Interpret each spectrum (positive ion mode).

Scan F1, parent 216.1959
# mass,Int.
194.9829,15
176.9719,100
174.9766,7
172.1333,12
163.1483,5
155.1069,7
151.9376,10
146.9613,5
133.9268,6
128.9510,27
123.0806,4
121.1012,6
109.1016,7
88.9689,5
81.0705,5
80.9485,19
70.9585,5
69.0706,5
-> Ion C12H26NO2+, likely [M+NH4]+ of C12H22O2; structure open. Some main peaks are unassigned, so the spectrum may be mixed. Elutes at 3.6 min.

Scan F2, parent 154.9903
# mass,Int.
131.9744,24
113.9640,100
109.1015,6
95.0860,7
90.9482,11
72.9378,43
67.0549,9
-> Likely inorganic or metal-containing ion. Elutes at 3.6 min.

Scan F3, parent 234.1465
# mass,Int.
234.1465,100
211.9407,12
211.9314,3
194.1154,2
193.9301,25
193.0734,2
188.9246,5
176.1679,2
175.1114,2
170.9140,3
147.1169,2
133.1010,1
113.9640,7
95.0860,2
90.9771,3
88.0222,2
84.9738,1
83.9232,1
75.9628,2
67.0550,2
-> The ion is C12H21NNaO2+. This ion alone may not settle the call. Elutes at 3.6 min.

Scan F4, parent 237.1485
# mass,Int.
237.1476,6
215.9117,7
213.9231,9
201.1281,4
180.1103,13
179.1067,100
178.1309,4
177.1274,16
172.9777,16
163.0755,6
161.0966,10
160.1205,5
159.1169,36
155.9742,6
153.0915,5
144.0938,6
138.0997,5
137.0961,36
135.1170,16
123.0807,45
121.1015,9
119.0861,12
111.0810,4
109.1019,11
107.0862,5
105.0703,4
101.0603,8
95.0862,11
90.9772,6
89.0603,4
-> Ion C14H21O3+, likely [M+H]+ of C14H20O3; structure open. Elutes at 3.6 min.
Chance of each structure for C14H20O3 [M+H]+: 47% CC(=O)C=C(C)C12OOC(C=C1C)CC2(C)C; 12% CC(=O)C=C(C)C12OC1(C)C1OC1CC2(C)C; 10% 4-[5-(4-oxopentan-2-yl)furan-2-yl]pentan-2-one, CC(=O)CC(C)c1ccc(C(C)CC(C)=O)o1; 31% none of these
Fragment ions: 95.0862 C7H11+; 101.0603 C5H9O2+; 105.0703 C8H9+; 107.0862 C8H11+; 109.1019 C8H13+; 111.0810 C7H11O+; 119.0861 C9H11+; 121.1015 C9H13+; 123.0807 C8H11O+; 135.1170 C10H15+; 137.0961 C9H13O+; 153.0915 C9H13O2+; 159.1169 C12H15+; 161.0966 C11H13O+; 163.0755 C10H11O2+; 177.1274 C12H17O+; 179.1067 C11H15O2+; 201.1281 C14H17O+; 237.1476 precursor

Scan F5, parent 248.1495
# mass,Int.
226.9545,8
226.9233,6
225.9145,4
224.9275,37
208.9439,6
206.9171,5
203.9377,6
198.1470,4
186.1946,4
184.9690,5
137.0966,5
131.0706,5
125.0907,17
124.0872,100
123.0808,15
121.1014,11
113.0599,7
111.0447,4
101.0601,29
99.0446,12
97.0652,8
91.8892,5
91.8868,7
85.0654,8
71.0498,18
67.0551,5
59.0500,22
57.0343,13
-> By mass alone: 131.0706 C6H11O3+, 124.0872 C6H10N3+, 113.0599 C6H9O2+, 101.0601 C5H9O2+, 99.0446 C5H7O2+, 97.0652 C6H9O+, 85.0654 C5H9O+, 71.0498 C4H7O+. Elutes at 3.6 min.

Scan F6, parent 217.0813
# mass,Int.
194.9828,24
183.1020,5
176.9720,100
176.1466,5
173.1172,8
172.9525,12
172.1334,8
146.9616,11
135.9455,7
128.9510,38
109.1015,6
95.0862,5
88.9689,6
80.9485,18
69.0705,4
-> Unassigned. Elutes at 3.7 min.

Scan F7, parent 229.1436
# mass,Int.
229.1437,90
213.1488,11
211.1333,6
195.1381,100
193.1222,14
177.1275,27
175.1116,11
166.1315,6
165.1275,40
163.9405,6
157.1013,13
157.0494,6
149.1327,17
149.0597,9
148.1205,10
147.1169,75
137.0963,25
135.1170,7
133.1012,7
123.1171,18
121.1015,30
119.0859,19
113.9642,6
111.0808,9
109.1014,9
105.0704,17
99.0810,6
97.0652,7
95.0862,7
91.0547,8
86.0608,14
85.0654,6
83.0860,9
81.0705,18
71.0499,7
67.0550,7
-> The ion is C12H21O4+. Elutes at 3.7 min.
Fragment ions: 67.0550 C5H7+; 71.0499 C4H7O+; 81.0705 C6H9+; 83.0860 C6H11+; 85.0654 C5H9O+; 91.0547 C7H7+; 95.0862 C7H11+; 97.0652 C6H9O+; 99.0810 C6H11O+; 105.0704 C8H9+; 109.1014 C8H13+; 111.0808 C7H11O+; 119.0859 C9H11+; 121.1015 C9H13+; 123.1171 C9H15+; 133.1012 C10H13+; 135.1170 C10H15+; 137.0963 C9H13O+; 147.1169 C11H15+; 149.0597 C9H9O2+; 149.1327 C11H17+; 157.0494 C7H9O4+; 157.1013 C12H13+; 165.1275 C11H17O+; 175.1116 C12H15O+; 193.1222 C12H17O2+; 211.1333 C12H19O3+; 229.1437 precursor

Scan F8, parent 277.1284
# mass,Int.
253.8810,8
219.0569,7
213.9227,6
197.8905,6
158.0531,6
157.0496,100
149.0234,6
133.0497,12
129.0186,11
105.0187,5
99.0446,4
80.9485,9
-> Likely Triethyl citrate, CCOC(=O)CC(O)(CC(=O)OCC)C(=O)OCC (C12H20O7, [M+H]+). Likely class: Carboxylic acids and derivatives. Elutes at 3.7 min.
Chance of each structure for C12H20O7 [M+H]+: 89% Triethyl citrate, CCOC(=O)CC(O)(CC(=O)OCC)C(=O)OCC; 11% none of these
Fragment ions: 99.0446 C5H7O2+; 105.0187 C3H5O4+; 129.0186 C5H5O4+; 133.0497 C5H9O4+; 149.0234 C8H5O3+; 157.0496 C7H9O4+

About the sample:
Organism: Homo sapiens
Instrument: Q Exactive
Study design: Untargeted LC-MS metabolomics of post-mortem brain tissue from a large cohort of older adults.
Material: brain tissue
Study: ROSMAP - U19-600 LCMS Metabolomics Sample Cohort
Tags: brain
